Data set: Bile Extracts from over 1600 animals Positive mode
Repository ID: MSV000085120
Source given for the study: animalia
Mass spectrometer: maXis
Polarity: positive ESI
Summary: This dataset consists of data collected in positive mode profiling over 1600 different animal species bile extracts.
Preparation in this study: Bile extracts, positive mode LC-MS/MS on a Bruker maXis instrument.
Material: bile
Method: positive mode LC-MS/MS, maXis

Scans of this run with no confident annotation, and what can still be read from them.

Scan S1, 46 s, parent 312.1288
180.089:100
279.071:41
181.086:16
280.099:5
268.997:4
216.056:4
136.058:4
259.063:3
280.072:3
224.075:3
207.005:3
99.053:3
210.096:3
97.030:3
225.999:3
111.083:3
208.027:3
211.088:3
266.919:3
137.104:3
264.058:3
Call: Tentative composition C12H18N5O5+. Estimated probability 0.52.
Peaks:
m/z 180.089 C7H10N5O+
Ranked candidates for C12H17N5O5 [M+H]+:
N2,N2-Dimethylguanosine, CN(C)c1nc2c(ncn2C2OC(CO)C(O)C2O)c(=O)[nH]1 30%
none of these 70%

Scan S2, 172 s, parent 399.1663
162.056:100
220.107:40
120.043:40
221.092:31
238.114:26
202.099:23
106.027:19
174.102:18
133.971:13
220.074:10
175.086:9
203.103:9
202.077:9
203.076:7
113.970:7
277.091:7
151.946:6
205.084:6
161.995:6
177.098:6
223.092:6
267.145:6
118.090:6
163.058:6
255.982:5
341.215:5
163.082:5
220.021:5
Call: C20H23N4O5+; most likely C20H22N4O5 as [M+H]+. No structure assigned. Estimated probability 0.88.
Peaks:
m/z 120.043 C5H4N4+•
m/z 162.056 C9H8NO2+
m/z 163.082 C4H11N4O3+
m/z 174.102 C10H12N3+
m/z 175.086 C10H11N2O+
m/z 177.098 C5H13N4O3+
m/z 202.099 C13H14O2+•
m/z 220.107 C11H14N3O2+
m/z 221.092 C11H13N2O3+
m/z 267.145 C12H19N4O3+

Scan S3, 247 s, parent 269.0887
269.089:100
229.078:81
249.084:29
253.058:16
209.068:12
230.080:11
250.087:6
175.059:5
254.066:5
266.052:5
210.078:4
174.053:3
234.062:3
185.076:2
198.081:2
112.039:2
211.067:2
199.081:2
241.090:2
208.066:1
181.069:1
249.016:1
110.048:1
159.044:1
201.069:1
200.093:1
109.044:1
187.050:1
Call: Mass differences fit HF to 249.084, C2H4O2 to 209.068.

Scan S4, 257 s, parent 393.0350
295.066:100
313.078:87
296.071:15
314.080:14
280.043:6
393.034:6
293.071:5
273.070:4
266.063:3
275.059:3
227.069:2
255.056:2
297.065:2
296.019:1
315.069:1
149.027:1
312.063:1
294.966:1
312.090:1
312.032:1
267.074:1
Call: Tentative formulas, best first: C20H13N2O3S2+ 0.39. Mass differences fit SO3 to 313.078.

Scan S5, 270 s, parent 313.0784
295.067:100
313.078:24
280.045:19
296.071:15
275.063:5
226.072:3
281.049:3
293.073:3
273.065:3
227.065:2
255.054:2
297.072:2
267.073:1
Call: Likely 5-Hydroxyflunixin, Cc1c(Nc2ncc(O)cc2C(=O)O)cccc1C(F)(F)F (C14H11F3N2O3, [M+H]+). Likely class: Benzene and substituted derivatives. Estimated probability 0.90.
Peaks:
m/z 280.045 C13H7F3N2O2+•
m/z 295.067 C14H10F3N2O2+ (H2O lost)
m/z 313.078 precursor
Ranked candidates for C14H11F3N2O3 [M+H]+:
5-Hydroxyflunixin, Cc1c(Nc2ncc(O)cc2C(=O)O)cccc1C(F)(F)F 90%
none of these 10%

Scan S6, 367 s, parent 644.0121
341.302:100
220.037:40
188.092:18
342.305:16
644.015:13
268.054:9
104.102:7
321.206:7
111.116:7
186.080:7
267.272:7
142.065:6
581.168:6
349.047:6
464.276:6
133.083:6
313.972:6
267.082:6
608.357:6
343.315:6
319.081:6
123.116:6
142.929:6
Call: Fragments with one fitting formula: 142.065 C10H8N+, 123.116 C9H15+, 111.116 C8H15+.

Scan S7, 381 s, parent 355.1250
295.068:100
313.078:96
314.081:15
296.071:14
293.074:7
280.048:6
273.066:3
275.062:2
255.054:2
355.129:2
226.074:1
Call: Tentative formulas, best first: C22H21ClFO+ 0.29.

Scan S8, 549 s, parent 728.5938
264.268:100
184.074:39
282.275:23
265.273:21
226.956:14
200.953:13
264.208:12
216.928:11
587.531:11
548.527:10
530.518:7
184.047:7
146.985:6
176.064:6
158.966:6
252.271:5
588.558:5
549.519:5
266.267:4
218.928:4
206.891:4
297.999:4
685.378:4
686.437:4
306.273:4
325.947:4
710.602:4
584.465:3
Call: Tentatively the lipid CerP 42:2;O2 (C42H82NO6P, [M+H]+). Estimated probability 0.59.
Peaks:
m/z 146.985 C4H4O4P+
m/z 184.074 C5H15NO4P+
m/z 264.268 C18H34N+

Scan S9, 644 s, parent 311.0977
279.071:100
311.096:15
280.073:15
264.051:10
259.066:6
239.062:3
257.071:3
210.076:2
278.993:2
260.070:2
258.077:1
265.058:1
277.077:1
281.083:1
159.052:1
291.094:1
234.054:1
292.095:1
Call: Tentative formulas, best first: C12H15N4O6+ 0.33. Mass differences fit CH4O to 279.071.
